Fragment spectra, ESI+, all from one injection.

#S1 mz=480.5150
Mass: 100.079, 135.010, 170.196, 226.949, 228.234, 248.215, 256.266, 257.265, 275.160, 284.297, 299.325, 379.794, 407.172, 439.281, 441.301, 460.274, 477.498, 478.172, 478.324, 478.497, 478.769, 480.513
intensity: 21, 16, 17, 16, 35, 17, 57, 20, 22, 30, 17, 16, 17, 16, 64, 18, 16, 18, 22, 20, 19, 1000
Ion formula probably C32H66NO+. This scan alone may not settle the call. Observed at 11.7 min.

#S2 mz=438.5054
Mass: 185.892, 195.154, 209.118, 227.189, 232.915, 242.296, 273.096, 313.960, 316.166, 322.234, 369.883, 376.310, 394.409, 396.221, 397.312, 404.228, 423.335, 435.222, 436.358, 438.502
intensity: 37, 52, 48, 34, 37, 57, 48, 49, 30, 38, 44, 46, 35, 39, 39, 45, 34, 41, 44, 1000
Ion formula probably C30H64N+. This scan alone may not settle the call. Observed at 10.7 min.

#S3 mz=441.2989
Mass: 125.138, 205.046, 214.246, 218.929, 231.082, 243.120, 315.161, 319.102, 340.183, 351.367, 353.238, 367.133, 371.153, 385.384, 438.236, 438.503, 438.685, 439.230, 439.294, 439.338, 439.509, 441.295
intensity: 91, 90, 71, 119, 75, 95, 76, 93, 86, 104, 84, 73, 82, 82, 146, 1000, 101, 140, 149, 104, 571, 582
Ion formula probably C26H42NaO4+. This scan alone may not settle the call. Some main peaks are unassigned, so the spectrum may be mixed. Observed at 11.4 min.

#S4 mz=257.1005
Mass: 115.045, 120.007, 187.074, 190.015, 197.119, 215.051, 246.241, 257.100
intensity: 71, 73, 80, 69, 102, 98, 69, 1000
Ion formula probably C10H18NaO6+. Observed at 11.1 min.

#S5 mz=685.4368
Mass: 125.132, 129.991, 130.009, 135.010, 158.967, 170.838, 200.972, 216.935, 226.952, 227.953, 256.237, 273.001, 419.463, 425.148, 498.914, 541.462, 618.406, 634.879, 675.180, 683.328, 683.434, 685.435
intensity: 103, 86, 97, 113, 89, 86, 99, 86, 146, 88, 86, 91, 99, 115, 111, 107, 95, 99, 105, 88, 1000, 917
Ion formula C42H63NaO4P+; adduct and structure open. Another ion of the same compound would help confirm this. Observed at 12.2 min.

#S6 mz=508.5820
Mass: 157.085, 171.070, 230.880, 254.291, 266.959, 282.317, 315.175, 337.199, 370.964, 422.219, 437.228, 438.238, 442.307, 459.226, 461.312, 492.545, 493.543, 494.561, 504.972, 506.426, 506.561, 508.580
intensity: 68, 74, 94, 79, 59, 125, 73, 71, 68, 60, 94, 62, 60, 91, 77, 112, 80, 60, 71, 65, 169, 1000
Ion formula probably C35H74N+. Observed at 12.2 min.

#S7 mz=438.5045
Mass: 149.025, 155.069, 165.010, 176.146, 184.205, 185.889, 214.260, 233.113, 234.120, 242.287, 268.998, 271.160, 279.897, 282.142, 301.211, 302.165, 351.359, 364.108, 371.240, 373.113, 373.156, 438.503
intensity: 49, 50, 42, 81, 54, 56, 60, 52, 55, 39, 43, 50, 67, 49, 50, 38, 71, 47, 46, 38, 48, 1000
Ion formula probably C30H64N+. This scan alone may not settle the call. Observed at 11.4 min.

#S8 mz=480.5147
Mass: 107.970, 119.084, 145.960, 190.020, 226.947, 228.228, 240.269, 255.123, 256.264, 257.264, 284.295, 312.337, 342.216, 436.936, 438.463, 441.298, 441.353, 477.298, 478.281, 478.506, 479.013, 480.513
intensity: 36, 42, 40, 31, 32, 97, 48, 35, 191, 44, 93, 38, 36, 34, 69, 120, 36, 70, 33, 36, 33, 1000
Ion formula probably C32H66NO+. Observed at 11.6 min.

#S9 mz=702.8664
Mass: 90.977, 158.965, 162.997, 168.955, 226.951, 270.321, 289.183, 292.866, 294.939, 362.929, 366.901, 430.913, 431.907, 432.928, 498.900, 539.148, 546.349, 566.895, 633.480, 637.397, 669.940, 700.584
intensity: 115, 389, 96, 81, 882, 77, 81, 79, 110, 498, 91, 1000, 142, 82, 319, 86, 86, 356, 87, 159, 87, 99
Probably not a sample metabolite as such: salt cluster ion, C10H6O16F6Na9+. Observed at 12.5 min.

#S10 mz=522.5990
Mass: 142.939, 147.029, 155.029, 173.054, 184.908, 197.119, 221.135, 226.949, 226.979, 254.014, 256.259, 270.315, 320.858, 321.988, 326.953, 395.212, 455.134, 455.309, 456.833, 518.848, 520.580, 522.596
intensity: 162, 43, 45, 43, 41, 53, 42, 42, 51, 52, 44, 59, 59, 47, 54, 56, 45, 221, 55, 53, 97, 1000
Ion formula probably C36H76N+. This scan alone may not settle the call. Observed at 11.0 min.

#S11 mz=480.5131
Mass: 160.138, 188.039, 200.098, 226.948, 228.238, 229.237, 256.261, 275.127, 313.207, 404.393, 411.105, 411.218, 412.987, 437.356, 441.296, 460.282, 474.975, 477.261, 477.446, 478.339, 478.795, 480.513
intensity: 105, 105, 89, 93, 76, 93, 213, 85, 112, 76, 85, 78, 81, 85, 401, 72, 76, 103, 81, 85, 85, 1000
Ion formula probably C32H66NO+. This scan alone may not settle the call. Observed at 11.6 min.

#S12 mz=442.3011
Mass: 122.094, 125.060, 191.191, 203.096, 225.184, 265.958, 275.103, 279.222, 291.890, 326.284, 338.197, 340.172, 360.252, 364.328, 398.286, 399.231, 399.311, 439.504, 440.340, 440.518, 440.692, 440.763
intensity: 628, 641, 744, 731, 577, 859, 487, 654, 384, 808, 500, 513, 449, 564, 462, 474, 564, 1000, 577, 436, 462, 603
Ion formula probably C26H42NaO4+. The selected precursor is its M+1 isotope peak. Observed at 11.7 min.

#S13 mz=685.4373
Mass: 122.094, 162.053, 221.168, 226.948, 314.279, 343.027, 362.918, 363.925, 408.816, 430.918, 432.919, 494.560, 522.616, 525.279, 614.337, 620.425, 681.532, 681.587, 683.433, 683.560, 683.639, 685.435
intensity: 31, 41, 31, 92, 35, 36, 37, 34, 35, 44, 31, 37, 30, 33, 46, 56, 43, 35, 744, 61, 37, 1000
Ion formula C42H63NaO4P+; adduct and structure open. Another ion of the same compound would help confirm this. Observed at 12.1 min.

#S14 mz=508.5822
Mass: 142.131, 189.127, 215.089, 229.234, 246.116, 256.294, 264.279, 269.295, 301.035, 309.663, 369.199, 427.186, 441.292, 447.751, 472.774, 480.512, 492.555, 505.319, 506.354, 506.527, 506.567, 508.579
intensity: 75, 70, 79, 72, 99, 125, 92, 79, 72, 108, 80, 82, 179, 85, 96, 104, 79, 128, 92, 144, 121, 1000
Ion formula probably C35H74N+. This scan alone may not settle the call. Observed at 11.7 min.

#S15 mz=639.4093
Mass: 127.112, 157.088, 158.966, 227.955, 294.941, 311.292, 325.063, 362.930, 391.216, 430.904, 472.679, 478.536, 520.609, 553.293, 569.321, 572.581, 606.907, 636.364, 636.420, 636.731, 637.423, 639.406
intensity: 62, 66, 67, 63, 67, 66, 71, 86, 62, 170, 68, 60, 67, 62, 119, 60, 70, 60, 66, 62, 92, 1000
Ion formula probably C33H60NaO10+. This scan alone may not settle the call. Observed at 11.8 min.

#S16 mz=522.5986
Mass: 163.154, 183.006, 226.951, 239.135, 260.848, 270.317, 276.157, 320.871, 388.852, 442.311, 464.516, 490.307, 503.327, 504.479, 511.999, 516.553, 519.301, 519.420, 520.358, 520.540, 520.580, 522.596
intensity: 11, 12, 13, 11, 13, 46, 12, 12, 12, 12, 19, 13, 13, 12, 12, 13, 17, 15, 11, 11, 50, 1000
Ion formula probably C36H76N+. Observed at 11.5 min.

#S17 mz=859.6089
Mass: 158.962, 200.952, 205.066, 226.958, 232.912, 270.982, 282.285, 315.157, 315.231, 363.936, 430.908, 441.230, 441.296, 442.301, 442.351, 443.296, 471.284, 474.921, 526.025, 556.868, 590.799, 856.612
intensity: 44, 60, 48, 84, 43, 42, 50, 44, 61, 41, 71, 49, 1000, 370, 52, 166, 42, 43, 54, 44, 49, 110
ion: -, -, C15H9O+, -, -, -, -, -, -, -, -, -, -, -, -, -, -, -, -, -, -, -
Ion formula C52H84NaO8+; adduct and structure open. This scan alone may not settle the call. Observed at 10.6 min.

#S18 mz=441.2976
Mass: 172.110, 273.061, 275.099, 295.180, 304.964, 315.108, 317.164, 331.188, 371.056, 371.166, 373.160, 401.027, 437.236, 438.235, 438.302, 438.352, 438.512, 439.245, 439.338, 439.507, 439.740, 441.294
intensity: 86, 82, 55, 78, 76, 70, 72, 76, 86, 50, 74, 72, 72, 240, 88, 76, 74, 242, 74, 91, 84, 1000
Ion formula probably C26H42NaO4+. This scan alone may not settle the call. Observed at 12.0 min.

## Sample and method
Source: Cyanobacteria
MS platform: maXis
Preparation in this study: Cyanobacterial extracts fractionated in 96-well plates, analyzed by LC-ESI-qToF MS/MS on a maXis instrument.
Sample: method: LC-ESI-qToF MS/MS, maXis
Data set: Cyanobacteria
Accession: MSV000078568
